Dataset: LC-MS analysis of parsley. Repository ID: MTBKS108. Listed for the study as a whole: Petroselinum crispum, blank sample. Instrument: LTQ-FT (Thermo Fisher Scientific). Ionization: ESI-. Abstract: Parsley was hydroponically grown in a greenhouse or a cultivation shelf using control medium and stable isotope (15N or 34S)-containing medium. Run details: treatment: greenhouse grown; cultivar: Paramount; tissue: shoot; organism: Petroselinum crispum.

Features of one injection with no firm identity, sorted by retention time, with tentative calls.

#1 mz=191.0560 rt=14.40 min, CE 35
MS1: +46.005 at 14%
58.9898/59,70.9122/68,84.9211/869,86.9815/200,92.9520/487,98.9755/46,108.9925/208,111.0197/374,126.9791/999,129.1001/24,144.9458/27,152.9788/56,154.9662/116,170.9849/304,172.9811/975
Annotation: Composition C7H11O6-; not identified further. A better scan would help confirm this. Much of the strong signal is not assigned to this ion.

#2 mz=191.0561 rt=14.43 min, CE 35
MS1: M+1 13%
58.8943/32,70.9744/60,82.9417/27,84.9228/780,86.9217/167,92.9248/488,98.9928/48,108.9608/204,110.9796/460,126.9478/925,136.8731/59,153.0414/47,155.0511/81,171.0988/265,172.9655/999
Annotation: Best ion formula, uncertain: C7H11O6-. A better scan would help confirm this. Much of the strong signal is not assigned to this ion.

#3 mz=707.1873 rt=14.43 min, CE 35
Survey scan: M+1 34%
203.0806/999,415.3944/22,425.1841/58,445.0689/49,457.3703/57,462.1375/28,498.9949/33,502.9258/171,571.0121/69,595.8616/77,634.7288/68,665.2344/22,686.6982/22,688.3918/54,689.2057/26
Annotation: Tentative formulas, best first: C38H31N2O12- (46% of fragment height).

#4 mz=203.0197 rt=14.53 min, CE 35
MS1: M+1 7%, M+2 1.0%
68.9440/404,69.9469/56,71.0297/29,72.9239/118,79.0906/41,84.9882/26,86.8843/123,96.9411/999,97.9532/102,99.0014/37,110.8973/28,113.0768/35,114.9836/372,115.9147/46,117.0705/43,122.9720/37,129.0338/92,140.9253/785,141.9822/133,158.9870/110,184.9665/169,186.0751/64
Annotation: Likely inorganic or metal-containing ion. (p = 0.65)

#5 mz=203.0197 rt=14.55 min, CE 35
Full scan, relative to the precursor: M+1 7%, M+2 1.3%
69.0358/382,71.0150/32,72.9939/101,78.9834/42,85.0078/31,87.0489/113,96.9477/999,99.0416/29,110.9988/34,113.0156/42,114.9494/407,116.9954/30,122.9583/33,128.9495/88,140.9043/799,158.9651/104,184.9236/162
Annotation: Likely inorganic or metal-containing ion. (p = 0.65)

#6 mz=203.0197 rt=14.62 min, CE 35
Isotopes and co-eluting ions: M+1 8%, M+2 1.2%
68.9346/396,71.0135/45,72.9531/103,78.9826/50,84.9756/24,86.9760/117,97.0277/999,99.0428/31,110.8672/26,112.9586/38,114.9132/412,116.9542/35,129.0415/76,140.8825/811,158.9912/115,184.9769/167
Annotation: Likely inorganic or metal-containing ion. (p = 0.65)

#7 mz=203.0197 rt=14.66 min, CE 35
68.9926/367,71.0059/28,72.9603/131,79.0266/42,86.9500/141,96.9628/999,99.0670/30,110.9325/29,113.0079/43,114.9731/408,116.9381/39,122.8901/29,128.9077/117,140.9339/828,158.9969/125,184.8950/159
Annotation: Likely inorganic or metal-containing ion. (p = 0.65) The spectrum may be mixed.

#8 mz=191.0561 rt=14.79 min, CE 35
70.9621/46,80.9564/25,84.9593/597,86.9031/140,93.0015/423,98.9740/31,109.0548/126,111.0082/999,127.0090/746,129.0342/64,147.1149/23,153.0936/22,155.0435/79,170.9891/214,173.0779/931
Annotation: Best ion formula, uncertain: C7H11O6-. Much of the strong signal is not assigned to this ion. The spectrum may be mixed.

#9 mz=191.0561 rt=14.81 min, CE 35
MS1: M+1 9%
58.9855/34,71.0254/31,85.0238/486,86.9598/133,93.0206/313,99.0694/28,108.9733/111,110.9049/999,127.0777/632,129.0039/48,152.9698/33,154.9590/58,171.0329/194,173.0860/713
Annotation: Best ion formula, uncertain: C7H11O6-. Much of the strong signal is not assigned to this ion.

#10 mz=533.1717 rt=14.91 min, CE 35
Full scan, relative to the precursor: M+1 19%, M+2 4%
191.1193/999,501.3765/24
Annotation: Tentative formulas, best first: C32H25N2O6- (89% of fragment height).

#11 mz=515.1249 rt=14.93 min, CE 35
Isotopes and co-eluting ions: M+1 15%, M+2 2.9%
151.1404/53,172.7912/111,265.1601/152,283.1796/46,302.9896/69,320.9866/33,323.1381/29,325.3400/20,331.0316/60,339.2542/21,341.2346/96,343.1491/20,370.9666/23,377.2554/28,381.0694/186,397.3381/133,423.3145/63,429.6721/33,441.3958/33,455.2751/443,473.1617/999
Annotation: Best ion formula, uncertain: C18H27O17-. Another ion of the same compound would help confirm this. Much of the strong signal is not assigned to this ion.

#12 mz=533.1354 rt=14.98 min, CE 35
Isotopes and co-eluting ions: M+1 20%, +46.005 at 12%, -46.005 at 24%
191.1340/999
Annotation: Best ion formula, uncertain: C18H29O18-. A better scan would help confirm this. Much of the strong signal is not assigned to this ion.

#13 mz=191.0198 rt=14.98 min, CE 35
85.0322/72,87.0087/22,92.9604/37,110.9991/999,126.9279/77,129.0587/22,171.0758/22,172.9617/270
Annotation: Best ion formula, uncertain: C6H7O7-. Much of the strong signal is not assigned to this ion. The spectrum may be mixed.

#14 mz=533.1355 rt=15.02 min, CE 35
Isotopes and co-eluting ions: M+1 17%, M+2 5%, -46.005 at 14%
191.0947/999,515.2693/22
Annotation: Best ion formula, uncertain: C18H29O18-. A better scan would help confirm this. Much of the strong signal is not assigned to this ion.

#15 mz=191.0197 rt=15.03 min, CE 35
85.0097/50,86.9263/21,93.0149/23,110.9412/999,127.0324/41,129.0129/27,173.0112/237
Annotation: Best ion formula, uncertain: C6H7O7-. Much of the strong signal is not assigned to this ion. The spectrum may be mixed.

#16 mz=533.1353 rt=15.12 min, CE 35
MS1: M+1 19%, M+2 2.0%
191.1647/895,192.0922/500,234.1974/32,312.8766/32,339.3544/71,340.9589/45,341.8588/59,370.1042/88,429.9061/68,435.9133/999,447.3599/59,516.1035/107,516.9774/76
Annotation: Best ion formula, uncertain: C18H29O18-. A better scan would help confirm this. Much of the strong signal is not assigned to this ion.
